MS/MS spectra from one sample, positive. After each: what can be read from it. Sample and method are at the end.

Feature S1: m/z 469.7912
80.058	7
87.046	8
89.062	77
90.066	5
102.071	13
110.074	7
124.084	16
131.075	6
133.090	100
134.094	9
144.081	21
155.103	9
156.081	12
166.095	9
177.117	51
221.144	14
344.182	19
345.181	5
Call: Fragments with one fitting formula: 156.081 C11H10N+, 144.081 C10H10N+. Elutes at 230 s.

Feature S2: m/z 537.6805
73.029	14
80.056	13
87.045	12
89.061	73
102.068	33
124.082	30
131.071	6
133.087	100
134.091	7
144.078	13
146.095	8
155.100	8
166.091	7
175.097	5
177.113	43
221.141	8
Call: Fragments with one fitting formula: 89.061 C4H9O2+, 87.045 C4H7O2+, 73.029 C3H5O2+. Possible markers: 89.061 (polyethylene glycol unit). Elutes at 263 s.

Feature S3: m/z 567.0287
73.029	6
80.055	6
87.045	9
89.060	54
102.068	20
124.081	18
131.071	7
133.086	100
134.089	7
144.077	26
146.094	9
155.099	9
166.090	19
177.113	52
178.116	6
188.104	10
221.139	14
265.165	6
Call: Fragments with one fitting formula: 89.060 C4H9O2+, 87.045 C4H7O2+, 73.029 C3H5O2+. Possible markers: 89.060 (polyethylene glycol unit). Elutes at 265 s.

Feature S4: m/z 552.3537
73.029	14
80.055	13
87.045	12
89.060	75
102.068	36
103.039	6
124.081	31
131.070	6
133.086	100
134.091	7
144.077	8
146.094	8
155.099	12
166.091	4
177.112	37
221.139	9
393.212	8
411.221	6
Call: Fragments with one fitting formula: 103.039 C4H7O3+, 89.060 C4H9O2+, 87.045 C4H7O2+, 73.029 C3H5O2+. Possible markers: 89.060 (polyethylene glycol unit). Elutes at 265 s.

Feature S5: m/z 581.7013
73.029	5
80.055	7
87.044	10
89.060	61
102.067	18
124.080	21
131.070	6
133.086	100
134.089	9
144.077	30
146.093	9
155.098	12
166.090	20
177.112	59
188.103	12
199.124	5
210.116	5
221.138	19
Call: Fragments with one fitting formula: 89.060 C4H9O2+, 87.044 C4H7O2+, 73.029 C3H5O2+. Possible markers: 89.060 (polyethylene glycol unit). Elutes at 266 s.

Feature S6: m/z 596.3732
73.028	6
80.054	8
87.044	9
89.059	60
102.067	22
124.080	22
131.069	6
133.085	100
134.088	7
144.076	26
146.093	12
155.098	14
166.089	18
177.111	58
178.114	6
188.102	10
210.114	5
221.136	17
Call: Fragments with one fitting formula: 89.059 C4H9O2+, 87.044 C4H7O2+, 73.028 C3H5O2+. Possible markers: 89.059 (polyethylene glycol unit). Elutes at 268 s.

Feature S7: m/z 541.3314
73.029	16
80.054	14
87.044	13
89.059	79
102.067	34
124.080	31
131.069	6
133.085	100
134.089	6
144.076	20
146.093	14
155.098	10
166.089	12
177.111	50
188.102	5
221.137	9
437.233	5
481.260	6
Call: Fragments with one fitting formula: 89.059 C4H9O2+, 87.044 C4H7O2+, 73.029 C3H5O2+. Possible markers: 89.059 (polyethylene glycol unit). Elutes at 278 s.

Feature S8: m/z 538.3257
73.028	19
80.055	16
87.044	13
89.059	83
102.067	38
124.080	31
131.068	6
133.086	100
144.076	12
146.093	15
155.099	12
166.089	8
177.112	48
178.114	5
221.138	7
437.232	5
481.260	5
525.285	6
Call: Fragments with one fitting formula: 89.059 C4H9O2+, 87.044 C4H7O2+, 73.028 C3H5O2+. Possible markers: 89.059 (polyethylene glycol unit). Elutes at 278 s.

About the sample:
Organism or sample type: Homo sapiens
Instrument: maXis
Study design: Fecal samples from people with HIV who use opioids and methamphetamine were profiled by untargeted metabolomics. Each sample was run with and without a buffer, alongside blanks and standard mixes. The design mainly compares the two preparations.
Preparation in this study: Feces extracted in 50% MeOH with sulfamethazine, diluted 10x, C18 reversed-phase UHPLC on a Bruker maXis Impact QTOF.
Sample metadata: treatment: with buffer; material: feces; clinical group: HIV infection with opioid and methamphetamine addiction; extract: 50% methanol; method: C18 RP-UHPLC, Bruker maXis Impact
Dataset: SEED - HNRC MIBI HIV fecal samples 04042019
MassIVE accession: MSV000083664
